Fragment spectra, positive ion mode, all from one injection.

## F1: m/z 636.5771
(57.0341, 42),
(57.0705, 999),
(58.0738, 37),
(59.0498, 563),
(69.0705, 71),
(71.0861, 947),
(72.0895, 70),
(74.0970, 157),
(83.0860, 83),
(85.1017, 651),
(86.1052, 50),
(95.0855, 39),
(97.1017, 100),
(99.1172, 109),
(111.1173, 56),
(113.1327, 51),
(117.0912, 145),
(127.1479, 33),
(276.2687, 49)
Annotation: Likely formula C36H74O7 ([M+NH4]+, ion C36H78NO7+). Estimated probability 0.75. Retention time: 626 s.
Peak assignments: 276.2687 C19H34N+ | 117.0912 C6H13O2+ | 113.1327 C8H17+ | 111.1173 C8H15+ | 99.1172 C7H15+ | 97.1017 C7H13+ | 85.1017 C6H13+ | 83.0860 C6H11+ | 71.0861 C5H11+ | 69.0705 C5H9+ | 59.0498 C3H7O+ | 57.0705 C4H9+ | 57.0341 C3H5O+
Structure candidates for C36H74O7 [M+NH4]+, most likely first: 0.11 CCCCCCCCCCCCCCCCCCOCC(C)OCC(C)OCC(C)OCC(C)OCC(C)OCC(C)O (in silico) | 0.89 none of these

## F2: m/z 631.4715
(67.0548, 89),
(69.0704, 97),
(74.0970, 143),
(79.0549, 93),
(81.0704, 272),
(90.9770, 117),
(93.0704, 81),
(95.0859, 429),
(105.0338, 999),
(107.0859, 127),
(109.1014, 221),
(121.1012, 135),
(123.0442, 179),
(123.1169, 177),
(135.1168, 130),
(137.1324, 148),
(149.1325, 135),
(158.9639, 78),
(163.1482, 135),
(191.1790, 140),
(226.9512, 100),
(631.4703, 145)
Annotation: Fragments with one fitting formula: 163.1482 C12H19+, 149.1325 C11H17+, 137.1324 C10H17+, 135.1168 C10H15+, 123.1169 C9H15+, 123.0442 C7H7O2+, 121.1012 C9H13+, 109.1014 C8H13+, 107.0859 C8H11+, 95.0859 C7H11+, 93.0704 C7H9+, 81.0704 C6H9+, 79.0549 C6H7+, 74.0970 C4H12N+, 69.0704 C5H9+, 67.0548 C5H7+. Retention time: 621 s.

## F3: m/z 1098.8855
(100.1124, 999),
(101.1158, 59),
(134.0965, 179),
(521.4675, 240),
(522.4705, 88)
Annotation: Fragments with one fitting formula: 134.0965 C9H12N+, 100.1124 C6H14N+. Retention time: 622 s.

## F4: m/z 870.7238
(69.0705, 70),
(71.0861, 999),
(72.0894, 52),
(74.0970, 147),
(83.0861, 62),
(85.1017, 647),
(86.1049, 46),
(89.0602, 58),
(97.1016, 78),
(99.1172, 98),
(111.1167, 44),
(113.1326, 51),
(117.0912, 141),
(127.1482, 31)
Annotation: Fragments with one fitting formula: 117.0912 C6H13O2+, 113.1326 C8H17+, 99.1172 C7H15+, 97.1016 C7H13+, 89.0602 C4H9O2+, 85.1017 C6H13+, 83.0861 C6H11+, 74.0970 C4H12N+, 71.0861 C5H11+, 69.0705 C5H9+. Retention time: 626 s.

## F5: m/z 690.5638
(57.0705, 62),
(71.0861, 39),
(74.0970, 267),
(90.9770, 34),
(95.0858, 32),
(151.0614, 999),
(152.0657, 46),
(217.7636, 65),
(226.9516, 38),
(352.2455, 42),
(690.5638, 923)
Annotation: Ion formula probably C40H77NNaO6+. This ion alone may not settle the call. Estimated probability 0.75. Retention time: 621 s.
Peak assignments: 690.5638 precursor | 151.0614 C5H11O5+ | 74.0970 C4H12N+ | 57.0705 C4H9+

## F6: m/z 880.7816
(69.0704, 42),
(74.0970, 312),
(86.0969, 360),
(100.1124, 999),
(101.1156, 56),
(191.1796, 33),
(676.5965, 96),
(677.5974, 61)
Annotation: Fragments with one fitting formula: 100.1124 C6H14N+, 86.0969 C5H12N+, 74.0970 C4H12N+. Retention time: 633 s.

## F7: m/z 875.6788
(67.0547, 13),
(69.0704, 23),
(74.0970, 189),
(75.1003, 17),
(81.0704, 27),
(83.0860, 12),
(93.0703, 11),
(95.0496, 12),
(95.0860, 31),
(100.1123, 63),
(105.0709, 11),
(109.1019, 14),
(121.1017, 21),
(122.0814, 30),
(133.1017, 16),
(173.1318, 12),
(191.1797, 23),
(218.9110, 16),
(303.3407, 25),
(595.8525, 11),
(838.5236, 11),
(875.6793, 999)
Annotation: Ion formula probably C44H95N2O14+. This ion alone may not settle the call. Estimated probability 0.55. Retention time: 624 s.
Peak assignments: 875.6793 precursor | 191.1797 C14H23+ | 133.1017 C10H13+ | 122.0814 C4H12NO3+ | 121.1017 C9H13+ | 109.1019 C8H13+ | 105.0709 C8H9+ | 100.1123 C6H14N+ | 95.0860 C7H11+ | 95.0496 C6H7O+ | 93.0703 C7H9+ | 83.0860 C6H11+ | 81.0704 C6H9+ | 74.0970 C4H12N+ | 69.0704 C5H9+ | 67.0547 C5H7+

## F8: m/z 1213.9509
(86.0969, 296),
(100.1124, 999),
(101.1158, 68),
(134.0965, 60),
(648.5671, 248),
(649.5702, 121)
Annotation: Fragments with one fitting formula: 134.0965 C9H12N+, 100.1124 C6H14N+, 86.0969 C5H12N+. Retention time: 628 s.

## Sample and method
MS platform: Q Exactive HF
Sample: run type: blank
Project: Tuebingen Forest Soil Meta-Metabolome
